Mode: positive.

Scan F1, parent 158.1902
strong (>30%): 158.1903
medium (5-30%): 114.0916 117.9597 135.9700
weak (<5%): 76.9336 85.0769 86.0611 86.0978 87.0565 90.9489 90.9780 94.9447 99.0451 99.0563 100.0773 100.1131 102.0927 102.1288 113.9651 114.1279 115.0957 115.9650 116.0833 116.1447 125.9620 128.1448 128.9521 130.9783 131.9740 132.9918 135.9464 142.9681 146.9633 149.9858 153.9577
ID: Tentative composition C10H24N+. This spectrum alone may not be enough to confirm it. RT 8.4 min.

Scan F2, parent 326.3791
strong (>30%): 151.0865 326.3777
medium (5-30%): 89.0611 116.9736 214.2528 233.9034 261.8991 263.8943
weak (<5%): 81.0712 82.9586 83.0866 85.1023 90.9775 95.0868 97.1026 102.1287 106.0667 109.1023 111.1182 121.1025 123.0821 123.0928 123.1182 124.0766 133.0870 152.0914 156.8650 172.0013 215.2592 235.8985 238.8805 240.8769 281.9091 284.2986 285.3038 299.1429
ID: Tentative composition C22H48N+. This spectrum alone may not be enough to confirm it. RT 8.4 min.

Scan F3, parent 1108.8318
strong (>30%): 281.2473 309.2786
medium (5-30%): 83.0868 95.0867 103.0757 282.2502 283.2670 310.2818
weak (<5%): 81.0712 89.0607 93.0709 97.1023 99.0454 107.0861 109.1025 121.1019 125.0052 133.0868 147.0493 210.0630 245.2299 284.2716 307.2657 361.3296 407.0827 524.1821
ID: Small ions: 95.0867 C7H11+, 83.0868 C6H11+. RT 8.6 min.

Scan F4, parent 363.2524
strong (>30%): 149.0233 [C8H5O3+]
medium (5-30%): 150.0290 200.2402 317.2863 319.1612 340.1714
weak (<5%): 87.0453 89.0607 94.1303 99.1181 161.8220 173.0829 217.1082 300.1566 301.1499 339.1641 342.0039
ID: Tentatively Diheptyl phthalate, CCCCCCCOC(=O)c1ccccc1C(=O)OCCCCCCC or a related isomer (C22H34O4, [M+H]+). RT 8.6 min.
Possible structures for C22H34O4 [M+H]+ (probability): Diheptyl phthalate, CCCCCCCOC(=O)c1ccccc1C(=O)OCCCCCCC: 0.14 | Diisoheptyl phthalate, CC(C)CCCCOC(=O)c1ccccc1C(=O)OCCCCC(C)C: 0.05 | 2-O-nonyl 1-O-pentyl benzene-1,2-dicarboxylate, CCCCCCCCCOC(=O)c1ccccc1C(=O)OCCCCC: 0.04 | 2-tetradecoxycarbonylbenzoic acid, CCCCCCCCCCCCCCOC(=O)c1ccccc1C(=O)O: 0.03 | other: 0.74

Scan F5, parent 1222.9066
strong (>30%): 307.2626 [C20H35O2+] 309.2786 [C20H37O2+]
medium (5-30%): 81.0713 [C6H9+] 89.0609 95.0870 [C7H11+] 103.0770 [C5H11O2+] 310.2811
weak (<5%): 83.0865 [C6H11+] 93.0706 95.0818 96.0591 107.0870 113.0619 121.1025 133.0877 236.7437 263.0417 291.2738 308.2706 395.6849 559.4905 624.6645 712.8181
ID: Likely formula C33H62O9 ([2M+NH4]+, ion C66H128NO18+). This ion alone may not settle the call. RT 8.6 min.

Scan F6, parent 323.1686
strong (>30%): 155.0701 [C8H11O3+] 173.0807 [C8H13O4+] 217.1069 [C10H17O5+]
medium (5-30%): 89.0611 [C4H9O2+] 111.0443 [C6H7O2+] 129.0547 [C6H9O3+] 184.8888 199.0964 218.1107 261.1326 [C12H21O6+ (loss of C2H6O2)]
weak (<5%): 81.0713 83.0505 [C5H7O+] 83.0868 85.0660 85.1023 93.1062 95.0869 [C7H11+] 96.0009 97.1023 98.9856 101.0607 109.1023 116.9141 123.1183 127.0763 156.0756 174.0866 241.8633 284.2987
ID: Tentative composition C14H27O8+. A better scan would help confirm this. RT 8.7 min.

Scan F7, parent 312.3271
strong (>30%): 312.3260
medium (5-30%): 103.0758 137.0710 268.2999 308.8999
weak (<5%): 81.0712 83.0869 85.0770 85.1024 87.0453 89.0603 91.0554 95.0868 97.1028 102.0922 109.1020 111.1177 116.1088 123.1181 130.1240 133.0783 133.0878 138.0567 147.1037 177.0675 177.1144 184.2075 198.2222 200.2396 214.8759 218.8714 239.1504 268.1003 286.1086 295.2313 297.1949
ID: Likely formula C20H41NO ([M+H]+, ion C20H42NO+). RT 8.9 min.

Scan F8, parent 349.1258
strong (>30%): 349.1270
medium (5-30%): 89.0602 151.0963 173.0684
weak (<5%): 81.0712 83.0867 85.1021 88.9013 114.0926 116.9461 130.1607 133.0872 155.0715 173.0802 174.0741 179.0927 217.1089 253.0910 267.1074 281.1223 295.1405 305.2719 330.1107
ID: Small ions: 130.1607 C8H20N+, 89.0602 C4H9O2+, 85.1021 C6H13+, 83.0867 C6H11+, 81.0712 C6H9+. Often a marker: 89.0602 (polyethylene glycol unit); isomers are possible. Tentative formulas, best first: C13H21N2O9+, score 0.25. RT 8.9 min.

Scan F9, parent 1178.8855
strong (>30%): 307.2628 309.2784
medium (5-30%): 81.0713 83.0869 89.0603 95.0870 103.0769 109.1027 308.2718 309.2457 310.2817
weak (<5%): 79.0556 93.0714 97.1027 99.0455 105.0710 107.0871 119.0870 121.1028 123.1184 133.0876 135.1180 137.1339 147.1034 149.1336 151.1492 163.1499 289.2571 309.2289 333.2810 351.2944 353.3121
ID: Small ions: 109.1027 C8H13+, 95.0870 C7H11+, 89.0603 C4H9O2+, 83.0869 C6H11+, 81.0713 C6H9+. RT 8.9 min.

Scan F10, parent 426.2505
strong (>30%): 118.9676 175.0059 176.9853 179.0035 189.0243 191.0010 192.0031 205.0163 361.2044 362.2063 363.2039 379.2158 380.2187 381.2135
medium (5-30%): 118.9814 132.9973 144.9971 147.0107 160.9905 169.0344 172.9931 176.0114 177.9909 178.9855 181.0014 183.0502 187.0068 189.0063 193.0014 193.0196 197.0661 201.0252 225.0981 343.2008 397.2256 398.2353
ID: Reads as calcium adduct ion (CaC17H39N4O4Na+). RT 8.9 min.

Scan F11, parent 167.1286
strong (>30%): 109.0763 [C6H9N2+ (loss of C2H6N2)] 111.0919 [C6H11N2+ (loss of C2H4N2)] 117.9611 125.0823 [C5H9N4+ (loss of C3H6)] 150.1025 [C8H12N3+ (loss of NH3)] 167.1291 [C8H15N4+ precursor]
medium (5-30%): 81.0453 [C4H5N2+ (loss of C4H10N2)] 82.0657 [C5H8N+ (loss of C3H7N3)] 83.0609 [C4H7N2+ (loss of C4H8N2)] 84.0562 [C3H6N3+ (loss of C5H9N)] 84.0813 [C5H10N+ (loss of C3H5N3)] 85.0765 [C4H9N2+ (loss of C4H6N2)] 97.0764 [C5H9N2+ (loss of C3H6N2)] 98.0728 [C4H8N3+ (loss of C4H7N)] 99.0922 [C5H11N2+ (loss of C3H4N2)] 110.0719 [C5H8N3+ (loss of C3H7N)] 110.0852 112.0874 [C5H10N3+ (loss of C3H5N)] 118.9677 122.0714 [C6H8N3+ (loss of C2H7N)] 123.0918 [C7H11N2+ (loss of CH4N2)] 124.0871 [C6H10N3+ (loss of C2H5N)] 125.1090 [C7H13N2+ (loss of CH2N2)] 126.0677 126.0862 126.1026 [C6H12N3+ (loss of C2H3N)] 135.9718 152.1179
weak (<5%): 86.0605 95.0609 [C5H7N2+ (loss of C3H8N2)] 99.0559 104.9520 127.0882 138.1028 [C7H12N3+ (loss of CH3N)] 150.0660 151.1086
ID: Likely formula C8H14N4 ([M+H]+, ion C8H15N4+). RT 9.0 min.

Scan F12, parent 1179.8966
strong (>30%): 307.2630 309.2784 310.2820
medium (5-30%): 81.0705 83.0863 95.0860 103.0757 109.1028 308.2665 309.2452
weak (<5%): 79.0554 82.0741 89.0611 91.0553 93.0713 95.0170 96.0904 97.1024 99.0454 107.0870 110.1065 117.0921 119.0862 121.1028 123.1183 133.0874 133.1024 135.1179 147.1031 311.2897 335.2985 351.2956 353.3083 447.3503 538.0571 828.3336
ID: Small ions: 109.1028 C8H13+, 83.0863 C6H11+. RT 9.0 min.

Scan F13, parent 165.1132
strong (>30%): 83.0609 [C4H7N2+ (loss of C4H6N2)] 115.9643 116.9722 122.0714 [C6H8N3+ (loss of C2H5N)] 124.0871 [C6H10N3+ (loss of C2H3N)] 125.0822 [C5H9N4+ (loss of C3H4)] 133.9746 165.1134 [C8H13N4+ precursor]
medium (5-30%): 81.0453 [C4H5N2+ (loss of C4H8N2)] 82.0656 [C5H8N+ (loss of C3H5N3)] 84.0814 [C5H10N+ (loss of C3H3N3)] 85.0766 [C4H9N2+ (loss of C4H4N2)] 95.0608 [C5H7N2+ (loss of C3H6N2)] 97.0764 [C5H9N2+ (loss of C3H4N2)] 98.0717 [C4H8N3+ (loss of C4H5N)] 102.9567 107.0607 [C6H7N2+ (loss of C2H6N2)] 109.0763 [C6H9N2+ (loss of C2H4N2)] 110.0716 [C5H8N3+ (loss of C3H5N)] 111.0800 111.0919 [C6H11N2+ (loss of C2H2N2)] 112.0877 [C5H10N3+ (loss of C3H3N)] 120.0557 [C6H6N3+ (loss of C2H7N)] 121.0760 [C7H9N2+ (loss of CH4N2)] 123.0666 [C5H7N4+ (loss of C3H6)] 123.0917 [C7H11N2+ (loss of CH2N2)] 125.1067 [C7H13N2+ (loss of CN2)] 126.1026 [C6H12N3+ (loss of C2HN)] 136.0868 [C7H10N3+ (loss of CH3N)] 138.0661 138.1025 [C7H12N3+ (loss of HCN)] 142.9666 148.0867 [C8H10N3+ (loss of NH3)] 149.0707 150.1025
weak (<5%): 137.0823 [C6H9N4+ (loss of C2H4)]
ID: Tentative composition C8H13N4+. RT 9.2 min.
Possible structures for C8H12N4 [M+H]+ (probability): Pyrimidinylpiperazine, c1cnc(N2CCNCC2)nc1: 0.25 | other: 0.75

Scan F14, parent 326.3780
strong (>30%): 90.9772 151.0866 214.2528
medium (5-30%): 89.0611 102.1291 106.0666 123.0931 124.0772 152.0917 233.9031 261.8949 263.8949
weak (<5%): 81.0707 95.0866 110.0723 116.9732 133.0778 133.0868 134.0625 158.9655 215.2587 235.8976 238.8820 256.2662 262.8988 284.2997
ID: Tentative composition C22H48N+. This spectrum alone may not be enough to confirm it. RT 9.2 min.

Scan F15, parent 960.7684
strong (>30%): 309.2784 [C20H37O2+]
medium (5-30%): 103.0757 [C5H11O2+] 270.3148 [C18H40N+] 310.2816
weak (<5%): 81.0711 83.0868 87.0452 89.0610 95.0169 95.0869 97.1025 109.1023 133.0870 147.1032 309.2279 960.7770 [C54H106NO12+ precursor]
ID: Tentatively CCCCCCCCC=CCCCCCCCC(=O)OCCOCCOCCOCCOCCOCCOCCOCCOCCOC(=O)CCCCCCCC=CCCCCCCCC or a related isomer (C54H102O12, [M+NH4]+). RT 9.2 min.
Possible structures for C54H102O12 [M+NH4]+ (probability): CCCCCCCCC=CCCCCCCCC(=O)OCCOCCOCCOCCOCCOCCOCCOCCOCCOC(=O)CCCCCCCC=CCCCCCCCC: 0.67 | other: 0.33

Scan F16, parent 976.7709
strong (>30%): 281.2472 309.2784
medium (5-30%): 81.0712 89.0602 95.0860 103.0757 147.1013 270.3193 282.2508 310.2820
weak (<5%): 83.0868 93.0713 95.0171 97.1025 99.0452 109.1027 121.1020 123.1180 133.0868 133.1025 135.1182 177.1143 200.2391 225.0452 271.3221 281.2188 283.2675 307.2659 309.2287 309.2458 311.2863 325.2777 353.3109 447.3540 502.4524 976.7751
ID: Small ions: 89.0602 C4H9O2+, 81.0712 C6H9+. RT 9.3 min.

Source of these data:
Instrument: Q Exactive
Preparation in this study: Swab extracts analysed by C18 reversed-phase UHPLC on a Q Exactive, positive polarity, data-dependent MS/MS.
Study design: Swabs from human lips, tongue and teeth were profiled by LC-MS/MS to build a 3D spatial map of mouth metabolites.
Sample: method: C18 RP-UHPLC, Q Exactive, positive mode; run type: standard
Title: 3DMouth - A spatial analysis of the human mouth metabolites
